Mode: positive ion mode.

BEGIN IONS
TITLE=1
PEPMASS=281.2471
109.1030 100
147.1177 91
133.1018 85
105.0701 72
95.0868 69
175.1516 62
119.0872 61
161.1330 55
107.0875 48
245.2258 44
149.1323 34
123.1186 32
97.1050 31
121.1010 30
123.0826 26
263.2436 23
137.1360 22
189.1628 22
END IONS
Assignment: Mass differences fit 2 H2O to 245.2258. Composition C18H33O2+; not identified further. This ion alone may not settle the call. Much of the strong signal is not assigned to this ion. Retention 7.4 min.

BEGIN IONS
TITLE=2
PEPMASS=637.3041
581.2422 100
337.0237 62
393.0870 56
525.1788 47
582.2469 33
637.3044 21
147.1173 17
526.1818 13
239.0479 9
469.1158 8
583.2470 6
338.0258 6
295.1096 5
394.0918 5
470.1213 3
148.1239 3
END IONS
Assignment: Mass differences fit C4H8 to 581.2422. Fragments: 581.2422 C29H43O8P2+, 525.1788 C25H35O8P2+, 393.0870 C15H23O8P2+, 239.0479 C11H12O4P+, 147.1173 C11H15+. Ion formula probably C33H51O8P2+. (p = 0.58). Retention 7.5 min.
Chance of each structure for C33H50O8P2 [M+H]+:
- 0.47 CC(C)(C)c1ccc(OP2(=O)OCC3(CO2)COP(=O)(Oc2ccc(C(C)(C)C)cc2C(C)(C)C)OC3)c(C(C)(C)C)c1
- 0.53 none of these

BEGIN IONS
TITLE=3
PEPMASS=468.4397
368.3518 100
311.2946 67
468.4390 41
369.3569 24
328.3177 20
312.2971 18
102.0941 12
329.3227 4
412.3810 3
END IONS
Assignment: Candidate ion formulas, none certain: C29H58NO3+ 0.60. The first would be C29H57NO3 as [M+H]+. Under C29H58NO3+: assigned ions: 368.3518 C23H46NO2+, 311.2946 C20H39O2+. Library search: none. Retention 7.2 min.

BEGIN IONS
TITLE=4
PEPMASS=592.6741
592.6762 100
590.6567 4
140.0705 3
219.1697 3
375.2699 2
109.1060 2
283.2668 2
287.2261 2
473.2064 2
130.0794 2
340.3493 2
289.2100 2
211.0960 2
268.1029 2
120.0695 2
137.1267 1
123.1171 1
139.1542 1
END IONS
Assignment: Ion formula probably C41H86N+. A better scan would help confirm this. Retention 7.7 min.

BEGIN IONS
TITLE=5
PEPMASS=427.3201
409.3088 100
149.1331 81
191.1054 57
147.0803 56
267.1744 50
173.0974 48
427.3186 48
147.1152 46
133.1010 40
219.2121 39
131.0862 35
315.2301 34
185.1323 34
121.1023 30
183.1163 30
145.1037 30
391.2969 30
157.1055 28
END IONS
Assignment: Peaks explained: 409.3088 C28H41O2+, 149.1331 C11H17+, 147.0803 C10H11O+. Ion formula probably C28H43O3+. (p = 0.83). Retention 7.4 min.
Chance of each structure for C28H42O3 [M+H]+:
- 0.04 C=C(C=CC(C)C1CCC2C1(C)CCC1C23C=CC2(CC(O)CCC12C)OO3)C(C)C
- 0.04 C=C(C)C(C)C=CC(C)C1CCC2C1(C)CCC1C23C=CC2(CC(O)CCC12C)OO3
- 0.03 Stoloniferone A, C=C(CCC(C)C1CCC2C3CC4OC45CC=CC(=O)C5(C)C3C(O)CC12C)C(C)C
- 0.89 none of these

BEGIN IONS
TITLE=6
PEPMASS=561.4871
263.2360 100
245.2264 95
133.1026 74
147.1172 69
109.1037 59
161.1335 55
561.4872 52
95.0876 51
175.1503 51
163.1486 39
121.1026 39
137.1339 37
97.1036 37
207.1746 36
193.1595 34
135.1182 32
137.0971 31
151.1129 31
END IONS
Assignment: Peaks explained: 245.2264 C18H29+, 161.1335 C12H17+, 147.1172 C11H15+, 133.1026 C10H13+. Composition C36H65O4+; not identified further. Likely class: Fatty Acyls. (p = 1.00). Retention 7.4 min.

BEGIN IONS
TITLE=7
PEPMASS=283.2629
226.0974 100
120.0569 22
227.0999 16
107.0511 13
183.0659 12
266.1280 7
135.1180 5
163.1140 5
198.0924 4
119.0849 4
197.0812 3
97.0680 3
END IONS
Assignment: Ion formula probably C18H35O2+. Much of the strong signal is not assigned to this ion. Retention 7.8 min.

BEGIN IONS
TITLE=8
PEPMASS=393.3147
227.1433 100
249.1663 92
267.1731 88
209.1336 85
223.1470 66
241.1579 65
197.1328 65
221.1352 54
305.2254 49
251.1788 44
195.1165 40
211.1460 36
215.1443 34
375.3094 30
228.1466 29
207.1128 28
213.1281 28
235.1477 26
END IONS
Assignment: Fragment formulas: 249.1663 C19H21+, 227.1433 C16H19O+, 209.1336 C16H17+. Ion formula probably C28H41O+. (p = 0.80). Retention 7.6 min.

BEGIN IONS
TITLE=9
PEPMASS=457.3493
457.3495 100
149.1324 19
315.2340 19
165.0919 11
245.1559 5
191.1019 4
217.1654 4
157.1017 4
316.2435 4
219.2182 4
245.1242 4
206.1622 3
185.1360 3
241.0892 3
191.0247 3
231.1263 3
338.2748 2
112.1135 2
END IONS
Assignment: Small ions: 157.1017 C12H13+, 149.1324 C11H17+, 112.1135 C7H14N+. No confident formula. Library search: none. Retention 7.4 min.

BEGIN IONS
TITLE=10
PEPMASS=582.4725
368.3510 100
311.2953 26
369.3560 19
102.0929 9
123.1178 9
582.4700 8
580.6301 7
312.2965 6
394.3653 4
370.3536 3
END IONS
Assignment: Composition C34H64NO6+; not identified further. A better scan would help confirm this. Retention 7.8 min.

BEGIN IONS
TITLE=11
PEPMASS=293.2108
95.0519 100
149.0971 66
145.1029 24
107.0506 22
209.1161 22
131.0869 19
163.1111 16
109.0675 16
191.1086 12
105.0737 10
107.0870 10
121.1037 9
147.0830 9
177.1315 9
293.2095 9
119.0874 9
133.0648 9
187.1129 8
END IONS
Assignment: Small ions: 149.0971 C10H13O+, 131.0869 C10H11+, 107.0870 C8H11+, 107.0506 C7H7O+. No confident formula. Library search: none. Retention 6.9 min.

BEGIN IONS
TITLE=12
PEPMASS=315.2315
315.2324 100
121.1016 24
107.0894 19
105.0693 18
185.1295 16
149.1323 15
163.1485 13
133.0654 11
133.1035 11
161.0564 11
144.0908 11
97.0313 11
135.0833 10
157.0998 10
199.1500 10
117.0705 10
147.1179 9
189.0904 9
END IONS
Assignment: Peaks explained: 199.1500 C15H19+, 163.1485 C12H19+, 149.1323 C11H17+, 133.0654 C9H9O+, 121.1016 C9H13+, 105.0693 C8H9+. Composition C21H31O2+; not identified further. Retention 7.3 min.

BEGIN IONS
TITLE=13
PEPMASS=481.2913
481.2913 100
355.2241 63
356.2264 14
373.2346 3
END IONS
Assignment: Peaks explained: 373.2346 C21H34NaO4+, 355.2241 C21H32NaO3+. Likely formula C28H42O5 ([M+Na]+, ion C28H42NaO5+). (p = 0.79). Retention 7.3 min.
Chance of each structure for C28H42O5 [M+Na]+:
- 0.30 Chaxine B, CC(C)C(C)C=CC(C)C1CCC2C(=CC(=O)OC3(C)CCC(O)CC3=O)C(=O)CCC21C
- 0.03 CC(C)C(C)C=CC(C)C1CCC2C(=CC(=O)OC3CCC(C)(O)C(=O)C3)C(=O)CCC21C
- 0.67 none of these

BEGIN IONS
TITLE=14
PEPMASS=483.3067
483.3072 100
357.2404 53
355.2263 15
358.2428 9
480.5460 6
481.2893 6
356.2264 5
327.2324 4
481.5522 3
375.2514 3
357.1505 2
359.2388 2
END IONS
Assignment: Assigned ions: 375.2514 C21H36NaO4+, 357.2404 C21H34NaO3+. Ion formula probably C28H44NaO5+. (p = 0.66). Retention 7.4 min.
Chance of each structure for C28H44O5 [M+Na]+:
- 0.23 Chaxine D, CC(C)C(C)CCC(C)C1CCC2C(=CC(=O)OC3(C)CCC(O)CC3=O)C(=O)CCC21C
- 0.77 none of these

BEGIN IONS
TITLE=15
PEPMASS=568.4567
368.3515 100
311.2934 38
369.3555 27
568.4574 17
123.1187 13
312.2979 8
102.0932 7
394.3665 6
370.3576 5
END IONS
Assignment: Likely formula C33H61NO6 ([M+H]+, ion C33H62NO6+). A better scan would help confirm this. (p = 0.79). Retention 7.4 min.
Chance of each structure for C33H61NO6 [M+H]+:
- 0.15 CCCCCCCCCCCCCCCCCC(=O)OCCN1C(C)(C)CC(OC(=O)CCC(=O)O)CC1(C)C (in silico)
- 0.85 none of these

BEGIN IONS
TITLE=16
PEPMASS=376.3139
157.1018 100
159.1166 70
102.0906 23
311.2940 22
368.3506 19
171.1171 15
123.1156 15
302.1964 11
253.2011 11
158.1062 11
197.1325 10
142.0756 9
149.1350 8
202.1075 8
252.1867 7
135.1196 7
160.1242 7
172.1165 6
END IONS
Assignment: Small ions: 171.1171 C13H15+, 157.1018 C12H13+. No confident formula. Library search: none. Retention 7.1 min.

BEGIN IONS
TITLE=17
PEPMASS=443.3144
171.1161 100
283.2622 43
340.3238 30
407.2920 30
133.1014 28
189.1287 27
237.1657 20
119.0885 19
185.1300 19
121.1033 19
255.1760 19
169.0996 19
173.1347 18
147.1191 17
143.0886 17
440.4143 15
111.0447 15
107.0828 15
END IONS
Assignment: Ion formula probably C28H43O4+. A better scan would help confirm this. Retention 6.8 min.

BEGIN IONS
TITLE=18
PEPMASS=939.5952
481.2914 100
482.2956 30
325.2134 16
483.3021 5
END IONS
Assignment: Likely formula C28H42O5 ([2M+Na]+, ion C56H84NaO10+). Likely class: Prenol lipids. This ion alone may not settle the call. (p = 0.77). Retention 7.3 min.

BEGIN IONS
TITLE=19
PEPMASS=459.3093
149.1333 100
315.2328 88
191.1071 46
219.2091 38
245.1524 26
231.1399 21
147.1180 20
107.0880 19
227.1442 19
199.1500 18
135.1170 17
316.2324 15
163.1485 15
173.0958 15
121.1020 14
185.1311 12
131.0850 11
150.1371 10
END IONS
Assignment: Fragments: 315.2328 C21H31O2+, 231.1399 C15H19O2+, 191.1071 C12H15O2+, 149.1333 C11H17+. Likely formula C28H42O5 ([M+H]+, ion C28H43O5+). (p = 0.84). Retention 7.3 min.
Chance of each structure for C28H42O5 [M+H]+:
- 0.19 Chaxine B, CC(C)C(C)C=CC(C)C1CCC2C(=CC(=O)OC3(C)CCC(O)CC3=O)C(=O)CCC21C
- 0.81 none of these

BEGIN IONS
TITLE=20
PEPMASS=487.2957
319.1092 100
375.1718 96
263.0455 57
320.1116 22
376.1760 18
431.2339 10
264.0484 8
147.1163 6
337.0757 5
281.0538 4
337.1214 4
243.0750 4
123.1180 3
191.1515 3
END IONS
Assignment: Fragments: 431.2339 C25H36O4P+, 375.1718 C21H28O4P+, 319.1092 C17H20O4P+. [M+H]+ of C29H43O4P; best candidate, uncertain: CC(C)(C)c1cc2c(c(C(C)(C)C)c1)OP(=O)(O)Oc1c(cc(C(C)(C)C)cc1C(C)(C)C)C2. (p = 0.57). Retention 6.8 min.
Chance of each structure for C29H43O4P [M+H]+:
- 0.57 CC(C)(C)c1cc2c(c(C(C)(C)C)c1)OP(=O)(O)Oc1c(cc(C(C)(C)C)cc1C(C)(C)C)C2
- 0.43 none of these

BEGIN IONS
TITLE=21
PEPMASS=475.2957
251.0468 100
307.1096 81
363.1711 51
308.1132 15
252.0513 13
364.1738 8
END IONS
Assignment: Main product ions: 307.1096 C16H20O4P+, 251.0468 C12H12O4P+. Likely formula C28H43O4P ([M+H]+, ion C28H44O4P+). Likely class: Organic phosphoric acids and derivatives. (p = 0.90). Retention 7.0 min.
Chance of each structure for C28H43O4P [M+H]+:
- 0.30 bis(2,4-ditert-butylphenyl) hydrogen phosphate, CC(C)(C)c1ccc(OP(=O)(O)Oc2ccc(C(C)(C)C)cc2C(C)(C)C)c(C(C)(C)C)c1
- 0.07 bis(2,6-ditert-butylphenyl) hydrogen phosphate, CC(C)(C)c1cccc(C(C)(C)C)c1OP(=O)(O)Oc1c(C(C)(C)C)cccc1C(C)(C)C
- 0.04 CC(C)(C)CC(C)(C)c1ccc(OP(=O)(O)Oc2ccc(C(C)(C)CC(C)(C)C)cc2)cc1
- 0.03 bis(3,5-ditert-butylphenyl) hydrogen phosphate, CC(C)(C)c1cc(OP(=O)(O)Oc2cc(C(C)(C)C)cc(C(C)(C)C)c2)cc(C(C)(C)C)c1
- 0.56 none of these

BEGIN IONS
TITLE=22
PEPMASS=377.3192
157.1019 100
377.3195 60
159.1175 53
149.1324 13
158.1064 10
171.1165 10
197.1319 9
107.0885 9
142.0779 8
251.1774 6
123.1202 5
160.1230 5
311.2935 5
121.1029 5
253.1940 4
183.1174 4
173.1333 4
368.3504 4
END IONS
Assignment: Fragments: 197.1319 C15H17+, 183.1174 C14H15+, 171.1165 C13H15+, 159.1175 C12H15+, 157.1019 C12H13+, 149.1324 C11H17+. Ion formula probably C28H41+. (p = 0.75). Retention 7.2 min.

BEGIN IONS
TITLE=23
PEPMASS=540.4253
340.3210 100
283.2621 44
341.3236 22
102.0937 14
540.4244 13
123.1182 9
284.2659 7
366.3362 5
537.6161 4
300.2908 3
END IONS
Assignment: Fragment formulas: 366.3362 C23H44NO2+, 340.3210 C21H42NO2+, 123.1182 C9H15+. Likely formula C31H57NO6 ([M+H]+, ion C31H58NO6+). (p = 0.81). Retention 6.8 min.
Chance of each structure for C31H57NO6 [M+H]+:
- 0.23 CCCCCCCCCCCCCCCC(=O)OCCN1C(C)(C)CC(OC(=O)CCC(=O)O)CC1(C)C (in silico)
- 0.77 none of these

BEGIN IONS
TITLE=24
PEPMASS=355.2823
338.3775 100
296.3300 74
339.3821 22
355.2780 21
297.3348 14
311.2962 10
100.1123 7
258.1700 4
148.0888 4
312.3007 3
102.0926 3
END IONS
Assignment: Ion formula probably C21H39O4+. A better scan would help confirm this. Much of the strong signal is not assigned to this ion. Retention 7.1 min.

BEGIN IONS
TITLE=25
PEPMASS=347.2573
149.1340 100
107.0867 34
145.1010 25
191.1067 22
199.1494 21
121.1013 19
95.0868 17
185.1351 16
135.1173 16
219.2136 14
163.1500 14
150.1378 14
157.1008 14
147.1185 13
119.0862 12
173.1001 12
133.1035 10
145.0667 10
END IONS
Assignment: Assigned ions: 191.1067 C12H15O2+, 149.1340 C11H17+, 145.1010 C11H13+, 107.0867 C8H11+. Likely formula C22H34O3 ([M+H]+, ion C22H35O3+). (p = 0.74). Retention 7.8 min.
Chance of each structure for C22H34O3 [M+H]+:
- 0.35 Volemolide, COC12CCC3(C)C(CCC3C(C)C=CC(C)C(C)C)C1=CC(=O)O2
- 0.05 COC(=O)C1=CC(=O)CCC2(C)C1CCC2C(C)C=CC(C)C(C)C
- 0.03 Demethylincisterol A4, CCC(C=CC(C)C1CCC2C3=CC(=O)OC3(O)CCC21C)C(C)C
- 0.57 none of these

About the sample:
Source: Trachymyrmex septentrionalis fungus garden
MS platform: maXis
This injection: method: C18 reversed phase, ESI positive, maXis Q-TOF; material: fungus garden; extract: dichloromethane:methanol 2:1
Study: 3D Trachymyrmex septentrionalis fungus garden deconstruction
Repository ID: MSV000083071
